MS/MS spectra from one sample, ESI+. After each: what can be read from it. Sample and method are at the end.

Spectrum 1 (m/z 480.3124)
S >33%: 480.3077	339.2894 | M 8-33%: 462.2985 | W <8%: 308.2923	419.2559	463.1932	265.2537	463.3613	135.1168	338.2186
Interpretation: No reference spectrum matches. Ranked ion formulas (unconfirmed): C30H42NO4+ (score 0.61, explains 67%). RT = 100 s

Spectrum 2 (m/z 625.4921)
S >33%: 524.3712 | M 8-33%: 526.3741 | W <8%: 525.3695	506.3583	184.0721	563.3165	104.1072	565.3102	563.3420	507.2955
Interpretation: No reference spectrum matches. Ranked ion formulas (unconfirmed): C39H65N2O4+ (score 0.09, explains 71%). RT = 139 s

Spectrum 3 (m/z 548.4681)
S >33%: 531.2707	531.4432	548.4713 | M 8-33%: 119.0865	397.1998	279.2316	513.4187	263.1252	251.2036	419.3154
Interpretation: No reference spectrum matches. No formula scored well. Precursor loses NH3 to 531.4432. Low-mass fragments fit 119.0865 C9H11+. RT = 202 s

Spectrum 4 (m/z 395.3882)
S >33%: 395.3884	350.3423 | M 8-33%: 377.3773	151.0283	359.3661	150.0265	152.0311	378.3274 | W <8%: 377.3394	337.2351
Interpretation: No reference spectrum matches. No formula scored well. Precursor loses H2O to 377.3773, 2 H2O to 359.3661. RT = 219 s

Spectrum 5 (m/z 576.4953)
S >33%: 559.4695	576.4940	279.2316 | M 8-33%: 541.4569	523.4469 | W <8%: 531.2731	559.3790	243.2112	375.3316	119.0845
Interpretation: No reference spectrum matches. Ranked ion formulas (unconfirmed): C34H67NNaO4+ (score 0.11, explains 64%). Precursor loses NH3 to 559.4695, H2O + NH3 to 541.4569. RT = 223 s

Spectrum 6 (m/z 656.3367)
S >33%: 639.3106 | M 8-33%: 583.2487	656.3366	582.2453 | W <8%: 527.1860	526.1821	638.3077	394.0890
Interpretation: Ion formula probably C33H54NO8P2+. What was isolated is the M+2 isotope of that ion. (p = 0.70). RT = 150 s

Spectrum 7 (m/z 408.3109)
S >33%: 149.0235 [C8H5O3+]	391.2850 [C24H39O4+ (NH3 lost)] | M 8-33%: 167.0340 [C8H7O4+]	279.1595 [C16H23O4+ (C8H19N lost)] | W <8%: 71.0869	261.1480	113.1331	57.0723	121.0285
Interpretation: C24H42NO4+; most likely C24H38O4 as [M+NH4]+. No structure assigned. (p = 0.87). RT = 240 s.
Possible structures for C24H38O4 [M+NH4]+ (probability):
0.30 Bis(2-ethylhexyl) terephthalate, CCCCC(CC)COC(=O)c1ccc(C(=O)OCC(CC)CCCC)cc1
0.09 bis(2-ethylhexyl) benzene-1,3-dicarboxylate, CCCCC(CC)COC(=O)c1cccc(C(=O)OCC(CC)CCCC)c1
0.06 dioctyl benzene-1,4-dicarboxylate, CCCCCCCCOC(=O)c1ccc(C(=O)OCCCCCCCC)cc1
0.04 bis(6-methylheptyl) benzene-1,3-dicarboxylate, CC(C)CCCCCOC(=O)c1cccc(C(=O)OCCCCCC(C)C)c1
0.04 dioctyl benzene-1,3-dicarboxylate, CCCCCCCCOC(=O)c1cccc(C(=O)OCCCCCCCC)c1
0.47 none of these

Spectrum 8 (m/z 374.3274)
S >33%: 339.2918	357.3001 [C21H41O4+ (NH3 lost)]	265.2516 [C18H33O+ (C3H11NO3 lost)] | M 8-33%: 374.3236 [C21H44NO4+ precursor]	247.2386	121.1004 [C9H13+]	135.1188	163.1460 | W <8%: 88.1128	283.2620 [C18H35O2+ (C3H9NO2 lost)]
Interpretation: Ion formula probably C21H44NO4+. Another ion of the same compound would help confirm this. (p = 0.72). RT = 174 s

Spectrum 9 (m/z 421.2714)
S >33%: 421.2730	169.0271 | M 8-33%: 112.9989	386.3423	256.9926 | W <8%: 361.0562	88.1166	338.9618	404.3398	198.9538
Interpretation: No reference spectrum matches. Ranked ion formulas (unconfirmed): C21H42O6P+ (score 0.10, explains 37%). RT = 197 s

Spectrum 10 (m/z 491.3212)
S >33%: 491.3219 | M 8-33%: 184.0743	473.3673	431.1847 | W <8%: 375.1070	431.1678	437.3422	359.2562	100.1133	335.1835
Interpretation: A weak lead: SM 19:2;O2, C24H47N2O6P, [M+H]+. RT = 75 s

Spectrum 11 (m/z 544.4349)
S >33%: 544.4365 [C34H58NO4+ precursor]	165.0906 [C10H13O2+] | M 8-33%: 116.0710 [C5H10NO2+]	509.3336 | W <8%: 429.3781	413.2595	154.1199	154.1008	527.4422	184.0785
Interpretation: Ion formula probably C34H58NO4+. (p = 0.79). RT = 256 s.
Possible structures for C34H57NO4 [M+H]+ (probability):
0.21 CC(=O)NC(C)C(=O)Oc1c(C)c(C)c2c(c1C)CCC(C)(CCCC(C)CCCC(C)CCCC(C)C)O2
0.04 Cc1c(C)c2c(c(C)c1OC(=O)CCC(=O)CN)CCC(C)(CCCC(C)CCCC(C)CCCC(C)C)O2
0.75 none of these

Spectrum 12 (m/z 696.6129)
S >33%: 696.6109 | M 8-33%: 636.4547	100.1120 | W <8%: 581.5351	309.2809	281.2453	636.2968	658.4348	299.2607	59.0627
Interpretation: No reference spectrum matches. No formula scored well. Low-mass fragments fit 100.1120 C6H14N+. RT = 170 s

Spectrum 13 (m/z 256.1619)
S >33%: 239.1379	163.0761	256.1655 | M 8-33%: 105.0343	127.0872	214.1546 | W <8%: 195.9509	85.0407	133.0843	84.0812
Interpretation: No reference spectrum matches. No formula scored well. Low-mass fragments fit 84.0812 C5H10N+. RT = 225 s

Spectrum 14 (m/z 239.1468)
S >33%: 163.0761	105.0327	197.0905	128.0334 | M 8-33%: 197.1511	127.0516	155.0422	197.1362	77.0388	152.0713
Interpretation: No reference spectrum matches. No formula scored well. Precursor loses C2H2O to 197.1362. Low-mass fragments fit 77.0388 C6H5+. RT = 237 s

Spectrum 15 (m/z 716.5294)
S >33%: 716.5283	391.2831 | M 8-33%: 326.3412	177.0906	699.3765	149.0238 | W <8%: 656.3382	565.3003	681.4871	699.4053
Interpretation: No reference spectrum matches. Ranked ion formulas (unconfirmed): C39H74NO10+ (score 0.39, explains 65%). RT = 242 s

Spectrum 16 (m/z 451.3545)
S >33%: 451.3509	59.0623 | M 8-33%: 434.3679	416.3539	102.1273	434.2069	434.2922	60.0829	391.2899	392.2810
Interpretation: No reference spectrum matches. No formula scored well. Precursor loses C3H9N to 392.2810. Low-mass fragments fit 102.1273 C6H16N+. RT = 202 s

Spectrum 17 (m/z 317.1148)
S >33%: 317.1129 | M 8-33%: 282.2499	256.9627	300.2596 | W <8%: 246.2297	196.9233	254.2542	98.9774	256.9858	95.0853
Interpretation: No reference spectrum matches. No formula scored well. Low-mass fragments fit 95.0853 C7H11+. RT = 67 s

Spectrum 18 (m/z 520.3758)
S >33%: 100.1129 [C6H14N+]	184.0725 [C5H15NO4P+]	503.3049 | M 8-33%: 503.3983	503.3169	460.2372	88.1113 [C5H14N+]	130.0976	485.3870	398.0680
Interpretation: Ion formula probably C27H55NO6P+. (p = 0.76). RT = 198 s

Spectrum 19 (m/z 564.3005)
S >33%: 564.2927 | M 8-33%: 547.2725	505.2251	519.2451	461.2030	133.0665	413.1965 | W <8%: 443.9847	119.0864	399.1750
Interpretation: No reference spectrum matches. No formula scored well. Precursor loses C2H7N to 519.2451. Low-mass fragments fit 119.0864 C9H11+. RT = 66 s

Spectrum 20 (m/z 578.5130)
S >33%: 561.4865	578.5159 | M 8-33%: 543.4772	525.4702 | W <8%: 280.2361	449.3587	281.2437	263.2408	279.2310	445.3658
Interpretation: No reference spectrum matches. No formula scored well. Precursor loses NH3 to 561.4865, H2O + NH3 to 543.4772. RT = 258 s

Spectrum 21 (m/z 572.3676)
S >33%: 572.3666 [C28H56NNaO7P+ precursor]	513.2938 [C25H47NaO7P+ (C3H9N lost)] | W <8%: 104.1091	367.3135	512.3103 [C25H48NNaO6P+ (C3H8O lost)]	555.3499	537.4916	119.0790	146.9788	321.2434
Interpretation: C28H56NNaO7P+; most likely C28H56NO7P as [M+Na]+. No structure assigned. (p = 0.94). RT = 149 s

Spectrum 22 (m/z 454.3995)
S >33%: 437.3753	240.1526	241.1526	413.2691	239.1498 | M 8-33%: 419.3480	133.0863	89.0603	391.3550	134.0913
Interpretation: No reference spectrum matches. No formula scored well. Precursor loses NH3 to 437.3753. Low-mass fragments fit 133.0863 C6H13O3+, 89.0603 C4H9O2+. Often a marker: 133.0863 (polyethylene glycol unit), 89.0603 (polyethylene glycol unit); isomers are possible. RT = 149 s

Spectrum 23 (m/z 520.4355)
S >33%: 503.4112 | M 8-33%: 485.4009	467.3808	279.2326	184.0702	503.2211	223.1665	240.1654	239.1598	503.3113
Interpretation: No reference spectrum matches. Ranked ion formulas (unconfirmed): C32H58NO4+ (score 0.80, explains 40%). If right, neutral C32H54O4, [M+NH4]+. Under C32H58NO4+: peaks explained: 503.4112 C32H55O4+, 485.4009 C32H53O3+, 279.2326 C18H31O2+. Precursor loses NH3 to 503.4112, H2O + NH3 to 485.4009. RT = 167 s

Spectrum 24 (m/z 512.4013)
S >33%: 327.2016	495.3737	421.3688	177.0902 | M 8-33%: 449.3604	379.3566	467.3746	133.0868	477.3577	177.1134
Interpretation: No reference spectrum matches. No formula scored well. Precursor loses NH3 to 495.3737. Low-mass fragments fit 133.0868 C6H13O3+. Often a marker: 133.0868 (polyethylene glycol unit); isomers are possible. RT = 229 s

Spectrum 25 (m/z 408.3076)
S >33%: 149.0230 [C8H5O3+]	391.2846 [C24H39O4+ (NH3 lost)] | M 8-33%: 408.3086 [C24H42NO4+ precursor]	250.1789 [C15H24NO2+ (C9H18O2 lost)]	167.0335 [C8H7O4+]	279.1581 [C16H23O4+ (C8H19N lost)]	221.1759 [C11H25O4+ (C13H17N lost)] | W <8%: 261.1468	406.2934	266.1735
Interpretation: C24H42NO4+; most likely C24H38O4 as [M+NH4]+. No structure assigned. Likely class: Benzene and substituted derivatives. (p = 0.87). RT = 179 s.
Possible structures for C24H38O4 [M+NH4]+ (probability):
0.30 Bis(2-ethylhexyl) terephthalate, CCCCC(CC)COC(=O)c1ccc(C(=O)OCC(CC)CCCC)cc1
0.09 bis(2-ethylhexyl) benzene-1,3-dicarboxylate, CCCCC(CC)COC(=O)c1cccc(C(=O)OCC(CC)CCCC)c1
0.06 dioctyl benzene-1,4-dicarboxylate, CCCCCCCCOC(=O)c1ccc(C(=O)OCCCCCCCC)cc1
0.04 bis(6-methylheptyl) benzene-1,3-dicarboxylate, CC(C)CCCCCOC(=O)c1cccc(C(=O)OCCCCCC(C)C)c1
0.04 dioctyl benzene-1,3-dicarboxylate, CCCCCCCCOC(=O)c1cccc(C(=O)OCCCCCCCC)c1
0.47 none of these

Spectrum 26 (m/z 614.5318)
S >33%: 281.2467 [C18H33O2+]	579.4975 [C36H67O5+ (H2O + NH3 lost)]	317.2679 [C18H37O4+]	597.5095 [C36H69O6+ (NH3 lost)]	561.4825	614.5334 [C36H72NO6+ precursor] | M 8-33%: 299.2580 [C18H35O3+]	263.2364 [C18H31O+]	245.2254 [C18H29+] | W <8%: 293.2434
Interpretation: C36H72NO6+; most likely C36H68O6 as [M+NH4]+. No structure assigned. (p = 0.89). RT = 156 s

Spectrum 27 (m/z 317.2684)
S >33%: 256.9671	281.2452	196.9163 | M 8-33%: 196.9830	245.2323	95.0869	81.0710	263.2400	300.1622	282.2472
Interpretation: Ion formula probably C18H37O4+. A better scan would help confirm this. RT = 169 s

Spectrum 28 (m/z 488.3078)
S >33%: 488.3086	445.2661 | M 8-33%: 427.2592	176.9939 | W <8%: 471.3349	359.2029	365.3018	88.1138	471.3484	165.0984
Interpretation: Ion formula C23H48NNaO6P+; adduct and structure open. Another ion of the same compound would help confirm this. RT = 169 s

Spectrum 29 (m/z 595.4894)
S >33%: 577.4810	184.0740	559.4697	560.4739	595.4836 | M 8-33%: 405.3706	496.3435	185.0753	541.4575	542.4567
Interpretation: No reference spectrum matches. Ranked ion formulas (unconfirmed): C31H67N2O8+ (score 0.16, explains 61%). Precursor loses H2O to 577.4810, 2 H2O to 559.4697, 3 H2O to 541.4575. RT = 116 s

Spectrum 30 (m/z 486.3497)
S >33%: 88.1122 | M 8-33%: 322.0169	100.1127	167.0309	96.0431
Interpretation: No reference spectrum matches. No formula scored well. Low-mass fragments fit 100.1127 C6H14N+, 88.1122 C5H14N+. RT = 233 s

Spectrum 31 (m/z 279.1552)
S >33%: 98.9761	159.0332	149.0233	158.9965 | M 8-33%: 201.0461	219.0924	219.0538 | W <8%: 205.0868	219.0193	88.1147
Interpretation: Reads as calcium adduct ion (CaC10H27N2O4+). (p = 0.73). RT = 87 s

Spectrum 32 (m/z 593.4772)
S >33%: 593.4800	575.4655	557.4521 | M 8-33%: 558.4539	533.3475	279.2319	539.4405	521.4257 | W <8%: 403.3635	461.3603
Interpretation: Ion formula probably C36H65O6+. This spectrum alone may not be enough to confirm it. RT = 112 s

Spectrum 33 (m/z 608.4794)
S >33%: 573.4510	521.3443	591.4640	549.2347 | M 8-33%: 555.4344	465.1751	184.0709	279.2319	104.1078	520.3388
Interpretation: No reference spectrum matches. No formula scored well. Low-mass fragments fit 104.1078 C5H14NO+. RT = 86 s

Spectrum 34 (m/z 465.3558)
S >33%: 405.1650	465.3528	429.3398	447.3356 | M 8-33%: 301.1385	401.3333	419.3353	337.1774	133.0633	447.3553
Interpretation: Ion formula probably C28H49O5+. This spectrum alone may not be enough to confirm it. RT = 65 s

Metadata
Organism or sample type: Rattus norvegicus
Study design: Plasma metabolomics of rats selected for high or low response to training (HRT, LRT) or high or low intrinsic running capacity (HCR, LCR). Aged rats were trained or left untrained, and young, mature and old animals were compared.
Method: RP LC-QTOF
Material: plasma
Title: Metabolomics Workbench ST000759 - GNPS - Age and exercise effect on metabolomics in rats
